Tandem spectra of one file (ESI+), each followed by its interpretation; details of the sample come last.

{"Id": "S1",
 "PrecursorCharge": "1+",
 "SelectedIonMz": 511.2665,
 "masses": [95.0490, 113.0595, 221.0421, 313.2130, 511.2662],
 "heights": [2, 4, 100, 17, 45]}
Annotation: Best ion formula, uncertain: C28H40NaO7+. This ion alone may not settle the call. Retention time: 409 s.
Peak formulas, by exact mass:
- 511.2662 C28H40NaO7+ precursor
- 313.2130 C19H30NaO2+
- 221.0421 C9H10NaO5+

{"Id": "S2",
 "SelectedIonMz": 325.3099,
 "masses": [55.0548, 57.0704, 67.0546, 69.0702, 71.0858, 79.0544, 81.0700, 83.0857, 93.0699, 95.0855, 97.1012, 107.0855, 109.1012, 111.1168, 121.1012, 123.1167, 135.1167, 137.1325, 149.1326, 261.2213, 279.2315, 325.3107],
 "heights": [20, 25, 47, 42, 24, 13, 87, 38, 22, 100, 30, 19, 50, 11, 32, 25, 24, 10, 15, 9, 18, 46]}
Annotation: Probably FA 21:1, C21H40O2, as [M+H]+. Retention time: 390 s.
Peak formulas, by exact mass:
- 325.3107 C21H41O2+ precursor
- 149.1326 C11H17+
- 137.1325 C10H17+
- 123.1167 C9H15+
- 111.1168 C8H15+
- 109.1012 C8H13+
- 107.0855 C8H11+
- 97.1012 C7H13+
- 95.0855 C7H11+
- 93.0699 C7H9+
- 83.0857 C6H11+
- 81.0700 C6H9+
- 79.0544 C6H7+
- 71.0858 C5H11+
- 69.0702 C5H9+
- 67.0546 C5H7+
- 57.0704 C4H9+
- 55.0548 C4H7+

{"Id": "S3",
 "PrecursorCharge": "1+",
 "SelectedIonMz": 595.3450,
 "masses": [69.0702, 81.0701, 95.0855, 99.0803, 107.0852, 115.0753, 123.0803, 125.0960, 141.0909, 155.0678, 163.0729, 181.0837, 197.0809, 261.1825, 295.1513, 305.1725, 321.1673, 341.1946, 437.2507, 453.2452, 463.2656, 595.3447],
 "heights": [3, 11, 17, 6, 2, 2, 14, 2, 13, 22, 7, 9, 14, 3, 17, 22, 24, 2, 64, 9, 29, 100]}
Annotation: Formula candidates: C30H52NaO10+, score 0.16. Small ions: 141.0909 C8H13O2+, 123.0803 C8H11O+, 99.0803 C6H11O+, 95.0855 C7H11+, 81.0701 C6H9+. Retention time: 391 s.

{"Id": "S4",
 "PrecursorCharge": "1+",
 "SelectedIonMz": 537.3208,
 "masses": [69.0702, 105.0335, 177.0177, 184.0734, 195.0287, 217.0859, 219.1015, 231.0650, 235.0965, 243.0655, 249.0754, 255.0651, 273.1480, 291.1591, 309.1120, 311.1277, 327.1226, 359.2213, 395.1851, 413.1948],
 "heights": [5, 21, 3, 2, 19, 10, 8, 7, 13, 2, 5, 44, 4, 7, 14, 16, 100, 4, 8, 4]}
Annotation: Ion C33H45O6+, likely [M+H]+ of C33H44O6; structure open. A better scan would help confirm this. Retention time: 375 s.
Peak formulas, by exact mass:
- 395.1851 C24H27O5+
- 359.2213 C22H31O4+
- 327.1226 C19H19O5+
- 311.1277 C19H19O4+
- 309.1120 C19H17O4+
- 291.1591 C17H23O4+
- 273.1480 C17H21O3+
- 255.0651 C15H11O4+
- 249.0754 C13H13O5+
- 235.0965 C13H15O4+
- 231.0650 C13H11O4+
- 219.1015 C13H15O3+
- 217.0859 C13H13O3+
- 195.0287 C9H7O5+
- 105.0335 C7H5O+
- 69.0702 C5H9+

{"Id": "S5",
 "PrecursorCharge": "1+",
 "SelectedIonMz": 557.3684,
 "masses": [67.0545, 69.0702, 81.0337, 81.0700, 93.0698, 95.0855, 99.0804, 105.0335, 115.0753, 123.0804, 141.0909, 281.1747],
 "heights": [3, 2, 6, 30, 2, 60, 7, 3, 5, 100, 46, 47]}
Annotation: Best ion formula, uncertain: C27H55N2NaO6P+. This ion alone may not settle the call. Retention time: 411 s.
Peak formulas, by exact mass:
- 141.0909 C8H13O2+
- 123.0804 C8H11O+
- 115.0753 C6H11O2+
- 99.0804 C6H11O+
- 95.0855 C7H11+
- 81.0700 C6H9+
- 81.0337 C5H5O+

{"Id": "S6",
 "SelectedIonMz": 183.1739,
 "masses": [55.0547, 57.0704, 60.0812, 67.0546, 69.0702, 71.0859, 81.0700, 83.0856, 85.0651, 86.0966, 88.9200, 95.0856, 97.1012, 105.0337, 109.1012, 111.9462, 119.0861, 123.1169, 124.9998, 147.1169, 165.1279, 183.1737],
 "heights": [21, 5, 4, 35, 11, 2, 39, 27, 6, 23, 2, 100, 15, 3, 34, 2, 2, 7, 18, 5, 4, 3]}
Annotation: Small ions: 123.1169 C9H15+, 109.1012 C8H13+, 97.1012 C7H13+, 95.0856 C7H11+, 85.0651 C5H9O+, 83.0856 C6H11+, 81.0700 C6H9+, 69.0702 C5H9+, 67.0546 C5H7+. Retention time: 381 s.

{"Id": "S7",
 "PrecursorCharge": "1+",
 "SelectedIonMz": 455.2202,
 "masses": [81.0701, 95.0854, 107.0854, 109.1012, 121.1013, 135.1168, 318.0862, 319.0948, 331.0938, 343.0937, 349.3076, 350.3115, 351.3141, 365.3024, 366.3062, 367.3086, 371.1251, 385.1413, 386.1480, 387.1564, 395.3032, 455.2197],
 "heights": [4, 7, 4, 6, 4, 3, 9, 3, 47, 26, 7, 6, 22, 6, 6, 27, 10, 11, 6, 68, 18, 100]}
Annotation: Best ion formula, uncertain: C28H32NaO4+. This ion alone may not settle the call. Retention time: 426 s.
Peak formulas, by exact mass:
- 455.2197 C28H32NaO4+ precursor
- 387.1564 C23H24NaO4+ (C5H8 lost)
- 385.1413 C23H22NaO4+ (C5H10 lost)
- 371.1251 C22H20NaO4+ (C6H12 lost)
- 343.0937 C20H16NaO4+
- 331.0938 C19H16NaO4+
- 319.0948 C18H16NaO4+
- 318.0862 C18H15NaO4+•
- 109.1012 C8H13+
- 107.0854 C8H11+
- 95.0854 C7H11+
- 81.0701 C6H9+

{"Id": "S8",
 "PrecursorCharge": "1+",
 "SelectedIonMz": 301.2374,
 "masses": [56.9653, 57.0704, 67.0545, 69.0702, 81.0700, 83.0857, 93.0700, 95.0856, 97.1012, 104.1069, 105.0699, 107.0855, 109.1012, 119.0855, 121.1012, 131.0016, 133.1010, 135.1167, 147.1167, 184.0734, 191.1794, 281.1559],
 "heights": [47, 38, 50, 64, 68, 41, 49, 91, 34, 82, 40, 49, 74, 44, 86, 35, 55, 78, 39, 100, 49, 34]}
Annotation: Small ions: 109.1012 C8H13+, 97.1012 C7H13+, 95.0856 C7H11+, 93.0700 C7H9+, 83.0857 C6H11+, 81.0700 C6H9+, 69.0702 C5H9+, 67.0545 C5H7+. Retention time: 386 s.

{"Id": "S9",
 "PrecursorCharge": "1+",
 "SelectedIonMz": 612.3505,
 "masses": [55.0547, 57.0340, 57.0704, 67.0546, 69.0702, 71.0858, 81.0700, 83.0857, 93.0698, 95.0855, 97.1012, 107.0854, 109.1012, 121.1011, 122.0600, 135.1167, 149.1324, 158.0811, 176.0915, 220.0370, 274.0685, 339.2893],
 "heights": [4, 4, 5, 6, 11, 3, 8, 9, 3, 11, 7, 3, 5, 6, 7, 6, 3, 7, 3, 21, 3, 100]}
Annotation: Best ion formula, uncertain: C28H55NO11P+. Retention time: 373 s.
Peak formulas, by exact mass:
- 339.2893 C21H39O3+
- 220.0370 C7H11NO5P+
- 158.0811 C7H12NO3+
- 122.0600 C7H8NO+
- 109.1012 C8H13+
- 97.1012 C7H13+
- 95.0855 C7H11+
- 83.0857 C6H11+
- 81.0700 C6H9+
- 69.0702 C5H9+
- 67.0546 C5H7+
- 57.0704 C4H9+
- 57.0340 C3H5O+

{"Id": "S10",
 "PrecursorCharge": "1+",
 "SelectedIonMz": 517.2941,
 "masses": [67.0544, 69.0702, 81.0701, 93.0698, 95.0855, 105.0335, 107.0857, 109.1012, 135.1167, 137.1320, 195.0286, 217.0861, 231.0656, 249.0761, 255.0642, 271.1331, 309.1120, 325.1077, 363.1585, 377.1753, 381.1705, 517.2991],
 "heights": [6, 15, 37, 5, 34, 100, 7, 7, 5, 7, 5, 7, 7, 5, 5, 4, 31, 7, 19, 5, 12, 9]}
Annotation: Ion C33H41O5+, likely [M+H]+ of C33H40O5; structure open. Retention time: 395 s.
Peak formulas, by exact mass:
- 517.2991 C33H41O5+ precursor
- 381.1705 C23H25O5+
- 377.1753 C24H25O4+
- 363.1585 C23H23O4+
- 325.1077 C19H17O5+
- 309.1120 C19H17O4+
- 271.1331 C17H19O3+
- 255.0642 C15H11O4+
- 249.0761 C13H13O5+
- 231.0656 C13H11O4+
- 217.0861 C13H13O3+
- 195.0286 C9H7O5+
- 137.1320 C10H17+
- 109.1012 C8H13+
- 107.0857 C8H11+
- 105.0335 C7H5O+
- 95.0855 C7H11+
- 93.0698 C7H9+
- 81.0701 C6H9+
- 69.0702 C5H9+
- 67.0544 C5H7+

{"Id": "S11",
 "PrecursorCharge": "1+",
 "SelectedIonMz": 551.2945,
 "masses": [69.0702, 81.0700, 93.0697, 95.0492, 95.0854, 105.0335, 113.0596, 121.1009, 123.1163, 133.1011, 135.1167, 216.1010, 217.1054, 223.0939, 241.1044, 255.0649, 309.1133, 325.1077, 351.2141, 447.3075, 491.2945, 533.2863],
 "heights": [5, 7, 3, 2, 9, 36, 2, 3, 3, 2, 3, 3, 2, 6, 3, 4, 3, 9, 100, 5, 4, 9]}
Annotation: Small ions: 95.0854 C7H11+, 81.0700 C6H9+. Retention time: 405 s.

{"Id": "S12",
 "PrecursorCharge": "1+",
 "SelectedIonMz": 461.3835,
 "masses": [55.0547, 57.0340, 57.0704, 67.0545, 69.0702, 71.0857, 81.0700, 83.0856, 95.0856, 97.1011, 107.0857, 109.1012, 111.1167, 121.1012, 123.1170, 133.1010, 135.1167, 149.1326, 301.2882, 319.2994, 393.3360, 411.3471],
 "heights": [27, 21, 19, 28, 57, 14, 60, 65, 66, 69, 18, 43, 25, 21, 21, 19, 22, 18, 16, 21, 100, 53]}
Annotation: Best ion formula, uncertain: C26H53O6+. Retention time: 420 s.
Peak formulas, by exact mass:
- 411.3471 C25H47O4+ (CH6O2 lost)
- 393.3360 C25H45O3+ (CH8O3 lost)
- 149.1326 C11H17+
- 133.1010 C10H13+
- 123.1170 C9H15+
- 111.1167 C8H15+
- 109.1012 C8H13+
- 107.0857 C8H11+
- 97.1011 C7H13+
- 95.0856 C7H11+
- 83.0856 C6H11+
- 81.0700 C6H9+
- 71.0857 C5H11+
- 69.0702 C5H9+
- 67.0545 C5H7+
- 57.0704 C4H9+
- 57.0340 C3H5O+
- 55.0547 C4H7+
Ranked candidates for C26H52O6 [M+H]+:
- 0.10 [1,2,2,3,3-pentakis(hydroxymethyl)cycloicosyl]methanol, OCC1(CO)CCCCCCCCCCCCCCCCCC(CO)(CO)C1(CO)CO
- 0.90 none of these

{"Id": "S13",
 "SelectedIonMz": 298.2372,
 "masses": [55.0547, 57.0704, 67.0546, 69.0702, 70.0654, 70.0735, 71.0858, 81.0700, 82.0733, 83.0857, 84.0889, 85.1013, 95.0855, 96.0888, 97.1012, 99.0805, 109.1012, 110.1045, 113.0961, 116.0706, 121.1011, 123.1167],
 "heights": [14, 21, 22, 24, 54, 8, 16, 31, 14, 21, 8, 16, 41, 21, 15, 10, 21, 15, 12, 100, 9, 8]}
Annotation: Ion C17H32NO3+, likely [M+H]+ of C17H31NO3; structure open. Retention time: 385 s.
Peak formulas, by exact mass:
- 123.1167 C9H15+
- 116.0706 C5H10NO2+
- 113.0961 C7H13O+
- 109.1012 C8H13+
- 99.0805 C6H11O+
- 97.1012 C7H13+
- 95.0855 C7H11+
- 85.1013 C6H13+
- 83.0857 C6H11+
- 81.0700 C6H9+
- 71.0858 C5H11+
- 70.0654 C4H8N+
- 69.0702 C5H9+
- 67.0546 C5H7+
- 57.0704 C4H9+
- 55.0547 C4H7+

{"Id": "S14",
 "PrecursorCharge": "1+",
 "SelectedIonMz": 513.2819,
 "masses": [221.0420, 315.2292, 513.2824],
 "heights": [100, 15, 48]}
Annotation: Best ion formula, uncertain: C28H42NaO7+. Retention time: 413 s.
Peak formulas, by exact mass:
- 513.2824 C28H42NaO7+ precursor
- 315.2292 C19H32NaO2+
- 221.0420 C9H10NaO5+

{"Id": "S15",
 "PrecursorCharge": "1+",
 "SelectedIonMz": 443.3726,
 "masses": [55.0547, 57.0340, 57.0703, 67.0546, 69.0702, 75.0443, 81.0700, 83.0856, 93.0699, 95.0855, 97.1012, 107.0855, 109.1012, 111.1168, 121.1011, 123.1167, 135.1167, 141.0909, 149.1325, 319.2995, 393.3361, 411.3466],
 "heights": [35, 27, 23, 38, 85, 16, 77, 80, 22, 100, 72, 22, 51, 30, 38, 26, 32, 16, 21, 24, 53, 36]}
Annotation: Best ion formula, uncertain: C26H51O5+. Retention time: 418 s.
Peak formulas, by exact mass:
- 411.3466 C25H47O4+ (CH4O lost)
- 393.3361 C25H45O3+ (CH6O2 lost)
- 149.1325 C11H17+
- 141.0909 C8H13O2+
- 123.1167 C9H15+
- 111.1168 C8H15+
- 109.1012 C8H13+
- 107.0855 C8H11+
- 97.1012 C7H13+
- 95.0855 C7H11+
- 93.0699 C7H9+
- 83.0856 C6H11+
- 81.0700 C6H9+
- 75.0443 C3H7O2+
- 69.0702 C5H9+
- 67.0546 C5H7+
- 57.0703 C4H9+
- 57.0340 C3H5O+
- 55.0547 C4H7+

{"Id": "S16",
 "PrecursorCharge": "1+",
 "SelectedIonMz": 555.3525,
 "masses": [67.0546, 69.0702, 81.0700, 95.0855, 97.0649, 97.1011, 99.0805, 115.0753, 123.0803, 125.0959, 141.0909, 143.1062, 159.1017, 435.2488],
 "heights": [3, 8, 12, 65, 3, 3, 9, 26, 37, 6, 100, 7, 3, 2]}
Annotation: Best ion formula, uncertain: C30H51O9+. This ion alone may not settle the call. Retention time: 426 s.
Peak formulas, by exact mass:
- 143.1062 C8H15O2+
- 141.0909 C8H13O2+
- 125.0959 C8H13O+
- 123.0803 C8H11O+
- 115.0753 C6H11O2+
- 99.0805 C6H11O+
- 95.0855 C7H11+
- 81.0700 C6H9+
- 69.0702 C5H9+

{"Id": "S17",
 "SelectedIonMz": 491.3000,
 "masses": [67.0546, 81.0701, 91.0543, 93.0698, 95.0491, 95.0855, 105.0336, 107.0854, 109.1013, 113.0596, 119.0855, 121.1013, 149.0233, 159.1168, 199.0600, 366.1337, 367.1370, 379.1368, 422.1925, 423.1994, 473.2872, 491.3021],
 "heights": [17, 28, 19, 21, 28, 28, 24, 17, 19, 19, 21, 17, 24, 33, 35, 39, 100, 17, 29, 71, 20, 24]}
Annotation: Best ion formula, uncertain: C28H43O7+. This ion alone may not settle the call. Retention time: 413 s.
Peak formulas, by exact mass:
- 491.3021 C28H43O7+ precursor
- 199.0600 C9H11O5+
- 159.1168 C12H15+
- 149.0233 C8H5O3+
- 119.0855 C9H11+
- 113.0596 C6H9O2+
- 109.1013 C8H13+
- 107.0854 C8H11+
- 105.0336 C7H5O+
- 95.0855 C7H11+
- 95.0491 C6H7O+
- 93.0698 C7H9+
- 91.0543 C7H7+
- 81.0701 C6H9+
- 67.0546 C5H7+

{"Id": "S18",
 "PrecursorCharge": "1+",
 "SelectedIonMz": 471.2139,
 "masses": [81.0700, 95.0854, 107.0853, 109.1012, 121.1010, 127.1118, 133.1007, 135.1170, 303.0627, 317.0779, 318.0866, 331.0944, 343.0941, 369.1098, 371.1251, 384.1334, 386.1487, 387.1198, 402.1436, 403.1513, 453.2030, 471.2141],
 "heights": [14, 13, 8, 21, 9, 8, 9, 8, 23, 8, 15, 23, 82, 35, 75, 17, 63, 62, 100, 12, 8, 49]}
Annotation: Ion C28H32NaO5+, likely [M+Na]+ of C28H32O5; structure open. Class: Benzene and substituted derivatives. This ion alone may not settle the call. Retention time: 422 s.
Peak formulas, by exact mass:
- 471.2141 C28H32NaO5+ precursor
- 453.2030 C28H30NaO4+ (H2O lost)
- 403.1513 C23H24NaO5+ (C5H8 lost)
- 402.1436 C23H23NaO5+•
- 387.1198 C22H20NaO5+ (C6H12 lost)
- 386.1487 C23H23NaO4+•
- 384.1334 C23H21NaO4+•
- 371.1251 C22H20NaO4+
- 369.1098 C22H18NaO4+
- 343.0941 C20H16NaO4+
- 331.0944 C19H16NaO4+
- 318.0866 C18H15NaO4+•
- 317.0779 C18H14NaO4+
- 303.0627 C17H12NaO4+
- 133.1007 C10H13+
- 127.1118 C8H15O+
- 109.1012 C8H13+
- 107.0853 C8H11+
- 95.0854 C7H11+
- 81.0700 C6H9+

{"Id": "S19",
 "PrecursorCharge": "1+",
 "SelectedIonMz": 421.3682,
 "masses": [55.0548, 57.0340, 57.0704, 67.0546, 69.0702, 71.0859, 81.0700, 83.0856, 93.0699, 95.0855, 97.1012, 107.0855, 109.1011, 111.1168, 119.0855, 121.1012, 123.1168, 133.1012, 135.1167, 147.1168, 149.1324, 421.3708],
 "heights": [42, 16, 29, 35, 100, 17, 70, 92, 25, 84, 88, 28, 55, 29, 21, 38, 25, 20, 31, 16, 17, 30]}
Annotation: Best ion formula, uncertain: C27H49O3+. Retention time: 402 s.
Peak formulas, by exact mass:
- 421.3708 C27H49O3+ precursor
- 149.1324 C11H17+
- 147.1168 C11H15+
- 133.1012 C10H13+
- 123.1168 C9H15+
- 119.0855 C9H11+
- 111.1168 C8H15+
- 109.1011 C8H13+
- 107.0855 C8H11+
- 97.1012 C7H13+
- 95.0855 C7H11+
- 93.0699 C7H9+
- 83.0856 C6H11+
- 81.0700 C6H9+
- 71.0859 C5H11+
- 69.0702 C5H9+
- 67.0546 C5H7+
- 57.0704 C4H9+
- 57.0340 C3H5O+
- 55.0548 C4H7+

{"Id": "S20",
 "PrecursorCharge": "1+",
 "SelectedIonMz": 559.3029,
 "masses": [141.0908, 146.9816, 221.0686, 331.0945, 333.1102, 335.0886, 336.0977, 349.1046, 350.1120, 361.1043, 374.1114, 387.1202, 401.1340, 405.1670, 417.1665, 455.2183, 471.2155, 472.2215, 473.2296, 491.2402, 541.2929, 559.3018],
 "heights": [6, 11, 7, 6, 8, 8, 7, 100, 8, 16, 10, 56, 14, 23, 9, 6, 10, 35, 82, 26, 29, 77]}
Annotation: Best ion formula, uncertain: C33H44NaO6+. Retention time: 392 s.
Peak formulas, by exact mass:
- 559.3018 C33H44NaO6+ precursor
- 541.2929 C33H42NaO5+ (H2O lost)
- 491.2402 C28H36NaO6+ (C5H8 lost)
- 473.2296 C28H34NaO5+ (C5H10O lost)
- 472.2215 C28H33NaO5+•
- 471.2155 C28H32NaO5+ (C5H12O lost)
- 455.2183 C28H32NaO4+
- 417.1665 C24H26NaO5+
- 405.1670 C23H26NaO5+
- 387.1202 C22H20NaO5+
- 374.1114 C21H19NaO5+•
- 361.1043 C20H18NaO5+
- 349.1046 C19H18NaO5+
- 335.0886 C18H16NaO5+
- 333.1102 C19H18NaO4+
- 331.0945 C19H16NaO4+
- 141.0908 C8H13O2+

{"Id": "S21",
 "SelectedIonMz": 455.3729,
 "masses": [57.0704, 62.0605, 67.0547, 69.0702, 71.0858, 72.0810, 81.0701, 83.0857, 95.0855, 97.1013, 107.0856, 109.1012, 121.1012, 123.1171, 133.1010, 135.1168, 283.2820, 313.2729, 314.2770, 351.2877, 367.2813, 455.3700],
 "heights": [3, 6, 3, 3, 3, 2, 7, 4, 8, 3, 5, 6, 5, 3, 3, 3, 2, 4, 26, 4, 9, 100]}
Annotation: Small ions: 133.1010 C10H13+, 123.1171 C9H15+, 109.1012 C8H13+, 107.0856 C8H11+, 97.1013 C7H13+, 95.0855 C7H11+, 83.0857 C6H11+, 81.0701 C6H9+, 72.0810 C4H10N+, 71.0858 C5H11+, 69.0702 C5H9+, 67.0547 C5H7+, 62.0605 C2H8NO+, 57.0704 C4H9+. Retention time: 373 s.

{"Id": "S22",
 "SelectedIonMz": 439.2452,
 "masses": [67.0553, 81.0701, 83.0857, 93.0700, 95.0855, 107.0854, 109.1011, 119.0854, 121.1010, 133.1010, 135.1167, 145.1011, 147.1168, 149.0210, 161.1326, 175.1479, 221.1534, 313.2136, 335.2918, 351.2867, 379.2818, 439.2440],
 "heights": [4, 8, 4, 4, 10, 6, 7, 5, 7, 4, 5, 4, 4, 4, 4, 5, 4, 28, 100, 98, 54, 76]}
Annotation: Ion formula C25H36NaO5+; adduct and structure open. This ion alone may not settle the call. Retention time: 406 s.

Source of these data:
Source given for the study: environmental samples
Instrument: Q Exactive
Study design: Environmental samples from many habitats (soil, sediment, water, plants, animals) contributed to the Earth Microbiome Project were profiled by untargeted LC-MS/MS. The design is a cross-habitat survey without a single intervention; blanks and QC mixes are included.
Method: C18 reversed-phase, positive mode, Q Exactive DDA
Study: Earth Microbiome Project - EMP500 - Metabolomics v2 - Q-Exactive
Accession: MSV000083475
